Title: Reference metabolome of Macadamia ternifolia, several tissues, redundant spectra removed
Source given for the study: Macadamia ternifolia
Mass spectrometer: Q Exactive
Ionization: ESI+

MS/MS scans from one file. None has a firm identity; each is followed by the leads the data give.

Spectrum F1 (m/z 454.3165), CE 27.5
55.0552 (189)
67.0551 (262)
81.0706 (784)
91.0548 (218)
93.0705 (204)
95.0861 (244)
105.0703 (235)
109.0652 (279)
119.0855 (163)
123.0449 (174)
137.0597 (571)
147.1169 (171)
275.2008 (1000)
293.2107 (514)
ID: Best ion formula, uncertain: C25H44NO6+. (p = 0.70).
Peak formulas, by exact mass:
55.0552 C4H7+
67.0551 C5H7+
81.0706 C6H9+
91.0548 C7H7+
93.0705 C7H9+
95.0861 C7H11+
105.0703 C8H9+
109.0652 C7H9O+
119.0855 C9H11+
123.0449 C7H7O2+
137.0597 C8H9O2+
147.1169 C11H15+
275.2008 C18H27O2+
293.2107 C18H29O3+

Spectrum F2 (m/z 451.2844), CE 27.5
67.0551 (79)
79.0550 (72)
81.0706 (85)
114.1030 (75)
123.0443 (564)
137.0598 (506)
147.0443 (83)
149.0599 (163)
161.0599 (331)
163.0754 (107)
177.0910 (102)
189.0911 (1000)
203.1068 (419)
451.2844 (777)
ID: Best ion formula, uncertain: C29H39O4+. (p = 0.80).
Peak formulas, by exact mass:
67.0551 C5H7+
79.0550 C6H7+
81.0706 C6H9+
123.0443 C7H7O2+
137.0598 C8H9O2+
147.0443 C9H7O2+
149.0599 C9H9O2+
161.0599 C10H9O2+
163.0754 C10H11O2+
177.0910 C11H13O2+
189.0911 C12H13O2+
203.1068 C13H15O2+
451.2844 C29H39O4+ (precursor)

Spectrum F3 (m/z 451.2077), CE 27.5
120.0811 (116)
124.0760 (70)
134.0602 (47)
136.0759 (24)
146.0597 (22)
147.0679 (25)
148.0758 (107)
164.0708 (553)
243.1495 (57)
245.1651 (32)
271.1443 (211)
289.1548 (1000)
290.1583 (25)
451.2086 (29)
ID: Best ion formula, uncertain: C22H31N2O8+. (p = 0.81).
Peak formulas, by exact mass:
120.0811 C8H10N+
124.0760 C7H10NO+
134.0602 C8H8NO+
148.0758 C9H10NO+
164.0708 C9H10NO2+
243.1495 C15H19N2O+
271.1443 C16H19N2O2+
289.1548 C16H21N2O3+
451.2086 C22H31N2O8+ (precursor)

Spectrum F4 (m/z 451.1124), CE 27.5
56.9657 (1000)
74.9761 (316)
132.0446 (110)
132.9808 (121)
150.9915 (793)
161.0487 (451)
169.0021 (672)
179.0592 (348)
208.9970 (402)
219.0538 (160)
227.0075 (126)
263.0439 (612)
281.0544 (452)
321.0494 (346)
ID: Likely metal adduct ion. (p = 0.72)

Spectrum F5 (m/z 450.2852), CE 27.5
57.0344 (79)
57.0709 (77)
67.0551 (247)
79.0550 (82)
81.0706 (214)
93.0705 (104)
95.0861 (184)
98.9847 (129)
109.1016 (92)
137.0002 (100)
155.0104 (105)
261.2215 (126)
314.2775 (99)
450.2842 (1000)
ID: C25H40NO6+; most likely C25H39NO6 as [M+H]+. No structure assigned. (p = 0.88).
Peak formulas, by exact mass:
57.0344 C3H5O+
57.0709 C4H9+
67.0551 C5H7+
79.0550 C6H7+
81.0706 C6H9+
93.0705 C7H9+
95.0861 C7H11+
109.1016 C8H13+
261.2215 C18H29O+
450.2842 C25H40NO6+ (precursor)

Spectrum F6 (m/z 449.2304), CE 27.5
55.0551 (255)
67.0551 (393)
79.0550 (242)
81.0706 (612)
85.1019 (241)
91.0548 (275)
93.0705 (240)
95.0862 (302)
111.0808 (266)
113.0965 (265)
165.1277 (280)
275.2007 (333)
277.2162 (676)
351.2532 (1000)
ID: Tentatively the lipid LPA 18:3;O (C21H37O8P, [M+H]+). (p = 0.74).
Peak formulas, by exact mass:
55.0551 C4H7+
67.0551 C5H7+
79.0550 C6H7+
81.0706 C6H9+
85.1019 C6H13+
91.0548 C7H7+
93.0705 C7H9+
95.0862 C7H11+
111.0808 C7H11O+
113.0965 C7H13O+
165.1277 C11H17O+
275.2007 C18H27O2+
277.2162 C18H29O2+
351.2532 C21H35O4+ (loss of H3PO4)

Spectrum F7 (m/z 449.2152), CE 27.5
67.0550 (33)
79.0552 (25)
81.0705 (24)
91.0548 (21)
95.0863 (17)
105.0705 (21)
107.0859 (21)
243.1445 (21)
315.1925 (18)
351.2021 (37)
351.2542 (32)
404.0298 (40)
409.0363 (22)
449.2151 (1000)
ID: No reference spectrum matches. No formula scored well. Fragments with one fitting formula: 107.0859 C8H11+, 105.0705 C8H9+, 95.0863 C7H11+, 91.0548 C7H7+, 81.0705 C6H9+, 67.0550 C5H7+.

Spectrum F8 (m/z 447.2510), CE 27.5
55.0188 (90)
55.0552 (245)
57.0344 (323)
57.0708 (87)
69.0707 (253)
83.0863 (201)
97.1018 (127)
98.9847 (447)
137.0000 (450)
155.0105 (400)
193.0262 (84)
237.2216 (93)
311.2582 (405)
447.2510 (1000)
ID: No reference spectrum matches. Candidate ion formulas, none certain: C22H40O7P+, score 0.38. Fragments with one fitting formula: 97.1018 C7H13+, 83.0863 C6H11+.

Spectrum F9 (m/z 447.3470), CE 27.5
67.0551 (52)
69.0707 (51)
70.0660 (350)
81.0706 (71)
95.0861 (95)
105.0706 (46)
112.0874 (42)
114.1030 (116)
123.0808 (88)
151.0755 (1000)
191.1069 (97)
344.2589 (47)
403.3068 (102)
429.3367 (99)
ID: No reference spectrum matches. No formula scored well. Fragments with one fitting formula: 123.0808 C8H11O+, 114.1030 C5H12N3+, 95.0861 C7H11+, 81.0706 C6H9+.

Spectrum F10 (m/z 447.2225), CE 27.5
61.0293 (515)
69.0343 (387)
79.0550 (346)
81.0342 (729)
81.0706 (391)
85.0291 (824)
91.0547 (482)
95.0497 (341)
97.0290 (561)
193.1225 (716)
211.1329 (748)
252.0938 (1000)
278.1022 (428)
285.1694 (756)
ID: Ion formula C21H35O10+; adduct and structure open. (p = 0.99).
Peak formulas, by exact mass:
61.0293 C2H5O2+
69.0343 C4H5O+
79.0550 C6H7+
81.0342 C5H5O+
81.0706 C6H9+
85.0291 C4H5O2+
91.0547 C7H7+
95.0497 C6H7O+
97.0290 C5H5O2+
193.1225 C12H17O2+
211.1329 C12H19O3+
285.1694 C15H25O5+

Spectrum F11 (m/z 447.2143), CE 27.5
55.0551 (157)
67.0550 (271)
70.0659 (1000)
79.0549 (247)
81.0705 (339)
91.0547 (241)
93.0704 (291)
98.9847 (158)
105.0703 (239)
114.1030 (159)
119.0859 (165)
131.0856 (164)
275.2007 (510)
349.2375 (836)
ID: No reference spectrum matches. No formula scored well. Neutral losses: H3PO4 to 349.2375. Fragments with one fitting formula: 131.0856 C10H11+, 119.0859 C9H11+, 114.1030 C5H12N3+, 105.0703 C8H9+, 93.0704 C7H9+, 91.0547 C7H7+, 81.0705 C6H9+, 79.0549 C6H7+.

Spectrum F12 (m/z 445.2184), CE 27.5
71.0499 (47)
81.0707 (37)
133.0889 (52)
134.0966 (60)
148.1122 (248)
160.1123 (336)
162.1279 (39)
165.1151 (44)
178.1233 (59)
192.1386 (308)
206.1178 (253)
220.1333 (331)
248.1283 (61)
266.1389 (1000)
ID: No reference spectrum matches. Candidate ion formulas, none certain: C20H33N2O9+, score 0.62. Under C20H33N2O9+: fragments: 266.1389 C14H20NO4+, 248.1283 C14H18NO3+, 220.1333 C13H18NO2+, 206.1178 C12H16NO2+, 192.1386 C12H18NO+, 178.1233 C11H16NO+, 160.1123 C11H14N+, 148.1122 C10H14N+, 134.0966 C9H12N+, 71.0499 C4H7O+.

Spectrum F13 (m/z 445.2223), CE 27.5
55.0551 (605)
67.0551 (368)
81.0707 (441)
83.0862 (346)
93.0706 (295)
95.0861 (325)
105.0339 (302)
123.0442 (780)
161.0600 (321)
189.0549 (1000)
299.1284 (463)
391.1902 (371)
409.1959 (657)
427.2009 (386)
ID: Best ion formula, uncertain: C25H33O7+. (p = 0.72).
Peak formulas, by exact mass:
55.0551 C4H7+
67.0551 C5H7+
81.0707 C6H9+
83.0862 C6H11+
93.0706 C7H9+
95.0861 C7H11+
105.0339 C7H5O+
123.0442 C7H7O2+
161.0600 C10H9O2+
189.0549 C11H9O3+
299.1284 C18H19O4+
391.1902 C25H27O4+ (loss of 3 H2O)

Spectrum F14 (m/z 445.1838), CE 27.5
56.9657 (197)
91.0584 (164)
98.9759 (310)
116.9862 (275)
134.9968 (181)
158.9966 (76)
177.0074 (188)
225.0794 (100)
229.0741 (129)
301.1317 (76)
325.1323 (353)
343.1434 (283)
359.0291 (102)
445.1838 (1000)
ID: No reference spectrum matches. No formula scored well.

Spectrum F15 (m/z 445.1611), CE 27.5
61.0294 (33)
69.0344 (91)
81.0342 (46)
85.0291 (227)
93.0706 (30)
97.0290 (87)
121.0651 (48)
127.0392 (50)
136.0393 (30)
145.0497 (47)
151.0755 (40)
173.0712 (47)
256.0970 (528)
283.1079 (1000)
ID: Best ion formula, uncertain: C22H25N2O8+. (p = 0.56).
Peak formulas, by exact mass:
69.0344 C4H5O+
81.0342 C5H5O+
85.0291 C4H5O2+
97.0290 C5H5O2+
121.0651 C8H9O+
127.0392 C6H7O3+
145.0497 C6H9O4+
151.0755 C9H11O2+
173.0712 C10H9N2O+
256.0970 C15H14NO3+
283.1079 C16H15N2O3+

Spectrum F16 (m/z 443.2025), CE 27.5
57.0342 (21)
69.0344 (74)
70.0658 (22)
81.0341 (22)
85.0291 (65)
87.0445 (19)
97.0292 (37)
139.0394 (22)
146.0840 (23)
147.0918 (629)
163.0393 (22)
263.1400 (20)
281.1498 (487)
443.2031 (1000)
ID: Best ion formula, uncertain: C20H31N2O9+. (p = 0.53).
Peak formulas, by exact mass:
69.0344 C4H5O+
85.0291 C4H5O2+
97.0292 C5H5O2+
147.0918 C9H11N2+
281.1498 C14H21N2O4+
443.2031 C20H31N2O9+ (precursor)

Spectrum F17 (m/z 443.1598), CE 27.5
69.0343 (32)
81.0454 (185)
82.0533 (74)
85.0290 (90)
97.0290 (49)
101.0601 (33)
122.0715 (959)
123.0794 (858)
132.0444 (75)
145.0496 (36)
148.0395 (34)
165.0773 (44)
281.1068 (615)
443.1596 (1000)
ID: Best ion formula, uncertain: C18H27N4O7S+. (p = 0.67).
Possible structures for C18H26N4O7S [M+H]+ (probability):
Cc1ncc(Cn2c(C)c(CCOC3OC(CO)C(O)C(O)C3O)sc2=O)c(N)n1 (in silico) 0.17
something else 0.83
Peak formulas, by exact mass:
81.0454 C4H5N2+
85.0290 C4H5O2+
97.0290 C5H5O2+
122.0715 C6H8N3+
123.0794 C6H9N3+•
132.0444 C8H6NO+
165.0773 C7H9N4O+
281.1068 C12H17N4O2S+
443.1596 C18H27N4O7S+ (precursor)

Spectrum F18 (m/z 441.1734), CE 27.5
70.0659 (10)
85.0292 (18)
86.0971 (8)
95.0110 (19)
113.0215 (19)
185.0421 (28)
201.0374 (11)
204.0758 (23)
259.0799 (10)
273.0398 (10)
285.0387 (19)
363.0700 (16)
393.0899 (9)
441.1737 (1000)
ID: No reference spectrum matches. No formula scored well. Fragments with one fitting formula: 86.0971 C5H12N+, 85.0292 C4H5O2+, 70.0659 C4H8N+.

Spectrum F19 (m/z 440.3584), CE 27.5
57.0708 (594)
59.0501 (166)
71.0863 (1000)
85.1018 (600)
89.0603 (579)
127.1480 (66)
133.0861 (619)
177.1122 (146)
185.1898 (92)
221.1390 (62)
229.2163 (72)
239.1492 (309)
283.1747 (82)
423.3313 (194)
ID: Tentatively CCCCCCCCCCOCCOCCOCCOCCOCCOCCO or a related isomer (C22H46O7, [M+NH4]+). Likely class: Organooxygen compounds. (p = 0.60).
Possible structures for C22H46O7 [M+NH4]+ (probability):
CCCCCCCCCCOCCOCCOCCOCCOCCOCCO 0.60
CC(C)CCCCCCCOCCOCCOCCOCCOCCOCCO 0.06
something else 0.34
Peak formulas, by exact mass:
57.0708 C4H9+
59.0501 C3H7O+
71.0863 C5H11+
85.1018 C6H13+
89.0603 C4H9O2+
127.1480 C9H19+
133.0861 C6H13O3+
177.1122 C8H17O4+
185.1898 C12H25O+
221.1390 C10H21O5+
229.2163 C14H29O2+
239.1492 C10H23O6+
423.3313 C22H47O7+ (loss of NH3)

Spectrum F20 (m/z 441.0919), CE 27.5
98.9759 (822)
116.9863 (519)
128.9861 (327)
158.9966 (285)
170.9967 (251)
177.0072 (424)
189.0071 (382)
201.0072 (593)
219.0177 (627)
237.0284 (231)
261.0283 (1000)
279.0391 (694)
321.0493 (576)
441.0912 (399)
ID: Likely metal adduct ion. (p = 0.61)

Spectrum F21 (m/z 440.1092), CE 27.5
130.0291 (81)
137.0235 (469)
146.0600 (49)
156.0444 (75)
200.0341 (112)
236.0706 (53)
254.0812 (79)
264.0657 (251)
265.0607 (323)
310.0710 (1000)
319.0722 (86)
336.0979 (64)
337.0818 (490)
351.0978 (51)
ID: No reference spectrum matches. Candidate ion formulas, none certain: C21H18N3O8+, score 0.73. If right, neutral C21H17N3O8, [M+H]+. Under C21H18N3O8+: fragments: 351.0978 C19H15N2O5+, 337.0818 C18H13N2O5+, 336.0979 C18H14N3O4+, 319.0722 C18H11N2O4+, 310.0710 C17H12NO5+, 265.0607 C15H9N2O3+, 264.0657 C16H10NO3+, 254.0812 C15H12NO3+, 236.0706 C15H10NO2+, 200.0341 C11H6NO3+, 156.0444 C10H6NO+, 146.0600 C9H8NO+, 137.0235 C7H5O3+.

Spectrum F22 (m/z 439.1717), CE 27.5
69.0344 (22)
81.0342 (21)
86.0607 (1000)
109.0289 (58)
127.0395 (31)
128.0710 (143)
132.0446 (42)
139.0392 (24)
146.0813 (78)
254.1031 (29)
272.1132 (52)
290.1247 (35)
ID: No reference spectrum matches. Candidate ion formulas, none certain: C20H27N2O9+, score 0.64. If right, neutral C20H26N2O9, [M+H]+. Under C20H27N2O9+: assigned ions: 272.1132 C12H18NO6+, 146.0813 C6H12NO3+, 132.0446 C8H6NO+, 128.0710 C6H10NO2+, 109.0289 C6H5O2+, 86.0607 C4H8NO+.

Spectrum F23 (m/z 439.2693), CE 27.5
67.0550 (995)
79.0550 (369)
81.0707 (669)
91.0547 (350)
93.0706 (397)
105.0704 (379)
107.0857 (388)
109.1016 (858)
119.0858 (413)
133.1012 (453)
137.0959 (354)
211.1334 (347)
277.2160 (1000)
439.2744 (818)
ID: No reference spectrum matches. No formula scored well. Neutral losses: C6H10O5 to 277.2160. Fragments with one fitting formula: 133.1012 C10H13+, 119.0858 C9H11+, 109.1016 C8H13+, 107.0857 C8H11+, 105.0704 C8H9+, 93.0706 C7H9+, 91.0547 C7H7+, 79.0550 C6H7+.

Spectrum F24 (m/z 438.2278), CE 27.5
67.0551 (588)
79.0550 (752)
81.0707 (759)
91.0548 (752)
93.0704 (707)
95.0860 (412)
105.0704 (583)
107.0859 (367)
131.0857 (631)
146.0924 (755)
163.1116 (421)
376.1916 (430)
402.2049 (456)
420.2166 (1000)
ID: Best ion formula, uncertain: C26H32NO5+. (p = 0.82).
Peak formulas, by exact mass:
67.0551 C5H7+
79.0550 C6H7+
81.0707 C6H9+
91.0548 C7H7+
93.0704 C7H9+
95.0860 C7H11+
105.0704 C8H9+
107.0859 C8H11+
131.0857 C10H11+
163.1116 C11H15O+
376.1916 C24H26NO3+ (loss of C2H6O2)
420.2166 C26H30NO4+ (loss of H2O)

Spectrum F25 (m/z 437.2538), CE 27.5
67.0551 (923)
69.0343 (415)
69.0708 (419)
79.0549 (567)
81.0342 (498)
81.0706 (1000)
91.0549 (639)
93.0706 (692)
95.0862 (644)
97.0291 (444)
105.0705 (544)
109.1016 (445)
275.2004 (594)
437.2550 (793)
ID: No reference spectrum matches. No formula scored well. Neutral losses: C6H10O5 to 275.2004. Fragments with one fitting formula: 109.1016 C8H13+, 105.0705 C8H9+, 97.0291 C5H5O2+, 95.0862 C7H11+, 93.0706 C7H9+, 91.0549 C7H7+, 81.0706 C6H9+, 81.0342 C5H5O+, 79.0549 C6H7+.

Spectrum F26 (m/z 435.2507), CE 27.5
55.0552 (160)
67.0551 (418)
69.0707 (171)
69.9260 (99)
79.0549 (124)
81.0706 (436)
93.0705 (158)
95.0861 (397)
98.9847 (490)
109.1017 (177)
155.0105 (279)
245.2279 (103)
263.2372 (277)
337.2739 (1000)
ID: Tentatively the lipid LPA 18:2 (C21H39O7P, [M+H]+). (p = 0.51).
Peak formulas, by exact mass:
55.0552 C4H7+
67.0551 C5H7+
69.0707 C5H9+
79.0549 C6H7+
81.0706 C6H9+
93.0705 C7H9+
95.0861 C7H11+
98.9847 H4O4P+
109.1017 C8H13+
155.0105 C3H8O5P+
245.2279 C18H29+
263.2372 C18H31O+
337.2739 C21H37O3+ (loss of H3PO4)

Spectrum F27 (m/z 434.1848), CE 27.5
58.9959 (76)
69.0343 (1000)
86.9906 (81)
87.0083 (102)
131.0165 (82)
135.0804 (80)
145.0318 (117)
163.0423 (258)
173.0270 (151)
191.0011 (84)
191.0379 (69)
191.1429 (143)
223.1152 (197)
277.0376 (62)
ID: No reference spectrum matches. No formula scored well. Fragments with one fitting formula: 135.0804 C9H11O+, 87.0083 C3H3O3+.

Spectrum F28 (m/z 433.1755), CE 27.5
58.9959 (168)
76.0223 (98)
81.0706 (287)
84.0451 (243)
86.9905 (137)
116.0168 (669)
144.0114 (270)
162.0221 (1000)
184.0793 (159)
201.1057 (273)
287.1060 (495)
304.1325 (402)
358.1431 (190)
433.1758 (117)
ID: C17H29N4O7S+; most likely C17H28N4O7S as [M+H]+. No structure assigned. Likely class: Carboxylic acids and derivatives. (p = 0.78).
Peak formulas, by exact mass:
58.9959 C2H3S+
76.0223 C2H6NS+
81.0706 C6H9+
84.0451 C4H6NO+
86.9905 C3H3OS+
116.0168 C4H6NOS+
144.0114 C5H6NO2S+
162.0221 C5H8NO3S+
184.0793 C9H14NOS+
201.1057 C9H17N2OS+
287.1060 C12H19N2O4S+
304.1325 C12H22N3O4S+
358.1431 C15H24N3O5S+ (loss of C2H5NO2)
433.1758 C17H29N4O7S+ (precursor)

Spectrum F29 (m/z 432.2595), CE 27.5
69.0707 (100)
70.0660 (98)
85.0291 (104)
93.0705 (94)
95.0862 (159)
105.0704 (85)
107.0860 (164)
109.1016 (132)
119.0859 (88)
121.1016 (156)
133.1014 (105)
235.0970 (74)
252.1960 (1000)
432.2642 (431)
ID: C21H38NO8+; most likely C21H37NO8 as [M+H]+. No structure assigned. (p = 0.80).
Peak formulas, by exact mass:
69.0707 C5H9+
70.0660 C4H8N+
85.0291 C4H5O2+
93.0705 C7H9+
95.0862 C7H11+
105.0704 C8H9+
107.0860 C8H11+
109.1016 C8H13+
119.0859 C9H11+
121.1016 C9H13+
133.1014 C10H13+
235.0970 C13H15O4+
252.1960 C15H26NO2+
432.2642 C21H38NO8+ (precursor)
